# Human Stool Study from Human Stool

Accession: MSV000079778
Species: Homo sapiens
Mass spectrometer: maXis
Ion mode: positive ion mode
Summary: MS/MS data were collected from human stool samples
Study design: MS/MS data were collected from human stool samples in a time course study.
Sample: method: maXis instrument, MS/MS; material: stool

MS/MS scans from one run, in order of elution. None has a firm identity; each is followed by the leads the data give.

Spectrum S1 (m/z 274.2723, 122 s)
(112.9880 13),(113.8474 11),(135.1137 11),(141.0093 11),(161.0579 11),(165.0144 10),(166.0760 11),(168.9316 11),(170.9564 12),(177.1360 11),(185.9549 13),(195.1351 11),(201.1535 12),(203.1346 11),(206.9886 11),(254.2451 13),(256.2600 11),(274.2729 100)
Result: Tentative composition C16H36NO2+. A better scan would help confirm this. Much of the strong signal is not assigned to this ion.

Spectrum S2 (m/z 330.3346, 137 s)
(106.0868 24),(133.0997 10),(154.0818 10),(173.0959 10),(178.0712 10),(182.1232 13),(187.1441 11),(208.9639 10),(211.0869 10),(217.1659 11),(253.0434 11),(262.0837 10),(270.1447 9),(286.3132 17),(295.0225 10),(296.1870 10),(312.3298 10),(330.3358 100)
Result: Tentative composition C20H44NO2+. A better scan would help confirm this.

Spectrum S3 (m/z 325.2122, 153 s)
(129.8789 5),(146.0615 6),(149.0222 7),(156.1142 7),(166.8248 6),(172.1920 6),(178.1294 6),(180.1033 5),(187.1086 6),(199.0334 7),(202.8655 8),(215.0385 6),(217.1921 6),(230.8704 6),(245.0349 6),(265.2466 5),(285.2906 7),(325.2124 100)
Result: Ion formula C20H30NaO2+; adduct and structure open. This ion alone may not settle the call.

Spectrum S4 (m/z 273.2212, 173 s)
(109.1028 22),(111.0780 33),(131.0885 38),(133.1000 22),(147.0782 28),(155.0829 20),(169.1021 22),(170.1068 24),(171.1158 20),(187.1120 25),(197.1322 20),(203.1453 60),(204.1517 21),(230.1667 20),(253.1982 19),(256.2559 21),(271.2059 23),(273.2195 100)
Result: Tentative composition C19H29O+. Much of the strong signal is not assigned to this ion.

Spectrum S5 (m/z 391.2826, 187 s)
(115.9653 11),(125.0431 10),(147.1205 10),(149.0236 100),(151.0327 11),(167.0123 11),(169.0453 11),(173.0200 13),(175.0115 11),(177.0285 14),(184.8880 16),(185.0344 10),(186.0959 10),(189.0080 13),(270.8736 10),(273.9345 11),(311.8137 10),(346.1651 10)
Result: Tentative composition C24H39O4+. Much of the strong signal is not assigned to this ion.

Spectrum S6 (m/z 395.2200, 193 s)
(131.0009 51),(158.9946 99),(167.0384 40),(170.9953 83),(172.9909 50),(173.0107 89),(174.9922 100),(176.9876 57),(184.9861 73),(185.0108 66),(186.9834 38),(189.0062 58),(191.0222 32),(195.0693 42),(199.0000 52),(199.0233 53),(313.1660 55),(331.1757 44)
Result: Likely metal adduct ion. A better scan would help confirm this.

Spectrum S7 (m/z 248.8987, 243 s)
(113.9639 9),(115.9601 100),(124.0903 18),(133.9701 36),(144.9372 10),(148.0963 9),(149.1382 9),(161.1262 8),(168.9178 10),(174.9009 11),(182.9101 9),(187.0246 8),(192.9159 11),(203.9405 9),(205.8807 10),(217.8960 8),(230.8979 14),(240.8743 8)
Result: Unknown.

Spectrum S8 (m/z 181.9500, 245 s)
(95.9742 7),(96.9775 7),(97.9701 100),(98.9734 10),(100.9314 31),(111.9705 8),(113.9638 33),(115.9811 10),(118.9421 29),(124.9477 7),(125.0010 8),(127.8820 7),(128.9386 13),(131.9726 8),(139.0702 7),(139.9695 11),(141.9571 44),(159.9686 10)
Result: Likely inorganic or metal-containing ion.

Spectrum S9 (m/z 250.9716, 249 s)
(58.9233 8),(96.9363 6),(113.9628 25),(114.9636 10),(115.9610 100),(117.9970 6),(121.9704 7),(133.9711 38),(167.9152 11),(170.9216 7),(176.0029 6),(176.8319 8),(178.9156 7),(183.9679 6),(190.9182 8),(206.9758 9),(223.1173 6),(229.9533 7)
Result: Ranked ion formulas (unconfirmed): C7H8ClN2O2S2+ (47% of fragment height).

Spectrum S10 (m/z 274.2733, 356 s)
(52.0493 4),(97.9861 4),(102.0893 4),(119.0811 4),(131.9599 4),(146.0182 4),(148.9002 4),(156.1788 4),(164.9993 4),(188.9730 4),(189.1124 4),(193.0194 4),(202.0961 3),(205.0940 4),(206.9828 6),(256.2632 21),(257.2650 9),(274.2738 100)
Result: Tentative composition C16H36NO2+.

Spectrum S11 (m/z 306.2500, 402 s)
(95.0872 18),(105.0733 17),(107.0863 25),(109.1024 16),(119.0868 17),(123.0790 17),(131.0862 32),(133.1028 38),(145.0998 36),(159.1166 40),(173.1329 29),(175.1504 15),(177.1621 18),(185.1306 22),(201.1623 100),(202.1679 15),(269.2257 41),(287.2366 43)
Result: Tentative composition C20H33O2+. What was isolated is the M+1 isotope of that ion.

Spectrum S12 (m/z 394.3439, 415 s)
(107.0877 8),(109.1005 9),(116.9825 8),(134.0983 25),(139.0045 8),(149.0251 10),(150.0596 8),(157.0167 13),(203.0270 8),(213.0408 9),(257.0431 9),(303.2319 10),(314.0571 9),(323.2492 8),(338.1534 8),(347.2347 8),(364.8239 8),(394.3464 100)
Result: Tentative composition C28H44N+. A better scan would help confirm this.

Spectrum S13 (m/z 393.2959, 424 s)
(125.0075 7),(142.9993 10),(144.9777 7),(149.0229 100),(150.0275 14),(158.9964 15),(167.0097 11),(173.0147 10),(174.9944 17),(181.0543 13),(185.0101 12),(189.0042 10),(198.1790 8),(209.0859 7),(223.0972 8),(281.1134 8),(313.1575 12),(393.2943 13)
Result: Tentative composition C22H42NaO4+. A better scan would help confirm this.

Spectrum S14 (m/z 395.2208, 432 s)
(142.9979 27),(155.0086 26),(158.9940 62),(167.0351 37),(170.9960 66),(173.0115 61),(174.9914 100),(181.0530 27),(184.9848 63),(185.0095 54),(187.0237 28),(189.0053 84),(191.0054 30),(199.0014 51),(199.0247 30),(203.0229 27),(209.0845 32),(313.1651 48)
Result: Likely metal adduct ion. A better scan would help confirm this.

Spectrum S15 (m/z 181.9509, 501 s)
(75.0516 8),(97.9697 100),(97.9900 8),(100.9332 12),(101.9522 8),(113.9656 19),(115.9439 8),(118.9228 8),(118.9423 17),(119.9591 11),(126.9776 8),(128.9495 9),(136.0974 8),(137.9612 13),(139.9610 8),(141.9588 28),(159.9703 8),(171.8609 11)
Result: Likely inorganic or metal-containing ion. A better scan would help confirm this.

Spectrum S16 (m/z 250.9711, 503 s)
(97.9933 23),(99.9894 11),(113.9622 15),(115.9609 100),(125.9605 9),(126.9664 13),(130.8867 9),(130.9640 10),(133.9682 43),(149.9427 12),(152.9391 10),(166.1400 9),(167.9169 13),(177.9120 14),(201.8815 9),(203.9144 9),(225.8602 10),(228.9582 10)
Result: Ranked ion formulas (unconfirmed): C7H8ClN2O2S2+ (49% of fragment height).

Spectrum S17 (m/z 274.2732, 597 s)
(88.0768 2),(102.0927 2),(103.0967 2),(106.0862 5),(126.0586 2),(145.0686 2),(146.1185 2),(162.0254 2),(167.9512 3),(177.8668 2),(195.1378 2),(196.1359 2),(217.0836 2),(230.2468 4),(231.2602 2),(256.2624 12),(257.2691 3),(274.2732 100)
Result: Tentative composition C16H36NO2+.

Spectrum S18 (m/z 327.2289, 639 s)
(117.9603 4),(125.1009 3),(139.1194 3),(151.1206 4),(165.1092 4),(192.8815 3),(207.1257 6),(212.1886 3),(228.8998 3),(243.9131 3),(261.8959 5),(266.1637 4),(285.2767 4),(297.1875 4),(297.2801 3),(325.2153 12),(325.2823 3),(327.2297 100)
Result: Tentative composition C20H32NaO2+. This ion alone may not settle the call.

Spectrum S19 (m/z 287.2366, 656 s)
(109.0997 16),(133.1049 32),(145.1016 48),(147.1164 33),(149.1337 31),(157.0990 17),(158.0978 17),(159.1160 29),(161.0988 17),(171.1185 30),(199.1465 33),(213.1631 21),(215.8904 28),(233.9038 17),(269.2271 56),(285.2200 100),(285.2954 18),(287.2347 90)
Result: Ion formula C20H31O+; adduct and structure open.

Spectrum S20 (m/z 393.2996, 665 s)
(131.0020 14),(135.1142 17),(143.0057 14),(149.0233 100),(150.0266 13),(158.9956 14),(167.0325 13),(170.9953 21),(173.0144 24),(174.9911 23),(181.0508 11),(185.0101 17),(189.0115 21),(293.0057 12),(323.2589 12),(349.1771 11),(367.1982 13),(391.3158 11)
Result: Tentative composition C24H41O4+. Much of the strong signal is not assigned to this ion.

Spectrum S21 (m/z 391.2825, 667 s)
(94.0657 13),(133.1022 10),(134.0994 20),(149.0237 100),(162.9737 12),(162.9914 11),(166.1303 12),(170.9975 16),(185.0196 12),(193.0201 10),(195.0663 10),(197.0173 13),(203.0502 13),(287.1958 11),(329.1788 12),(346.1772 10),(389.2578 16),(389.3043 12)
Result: Tentative composition C24H39O4+. Much of the strong signal is not assigned to this ion.

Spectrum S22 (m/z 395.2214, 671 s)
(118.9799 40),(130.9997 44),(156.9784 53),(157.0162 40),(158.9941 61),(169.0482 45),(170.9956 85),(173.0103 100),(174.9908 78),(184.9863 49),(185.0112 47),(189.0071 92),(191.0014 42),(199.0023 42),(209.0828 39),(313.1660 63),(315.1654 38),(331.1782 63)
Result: Likely metal adduct ion. A better scan would help confirm this.

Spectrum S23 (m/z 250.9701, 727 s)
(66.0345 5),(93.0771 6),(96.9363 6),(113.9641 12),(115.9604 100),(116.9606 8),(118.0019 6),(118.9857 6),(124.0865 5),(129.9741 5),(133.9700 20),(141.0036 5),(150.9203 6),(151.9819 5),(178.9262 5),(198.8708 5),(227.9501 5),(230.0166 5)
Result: Ranked ion formulas (unconfirmed): C7H8ClN2O2S2+ (60% of fragment height).

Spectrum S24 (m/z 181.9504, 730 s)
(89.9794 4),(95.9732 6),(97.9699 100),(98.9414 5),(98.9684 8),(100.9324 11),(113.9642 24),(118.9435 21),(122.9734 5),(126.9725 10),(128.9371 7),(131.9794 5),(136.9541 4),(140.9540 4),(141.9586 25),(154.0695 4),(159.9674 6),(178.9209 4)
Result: Likely inorganic or metal-containing ion.

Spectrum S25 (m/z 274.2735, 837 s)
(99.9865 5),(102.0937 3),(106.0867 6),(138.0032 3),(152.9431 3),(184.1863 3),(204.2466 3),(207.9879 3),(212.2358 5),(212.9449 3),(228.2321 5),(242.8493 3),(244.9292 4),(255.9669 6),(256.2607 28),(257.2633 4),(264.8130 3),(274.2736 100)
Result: Tentative composition C16H36NO2+.
Peak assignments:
- 274.2736 = precursor
- 256.2607 = C16H34NO+ loss of H2O
- 228.2321 = C14H30NO+ loss of C2H6O
- 212.2358 = C14H30N+ loss of C2H6O2
- 106.0867 = C4H12NO2+
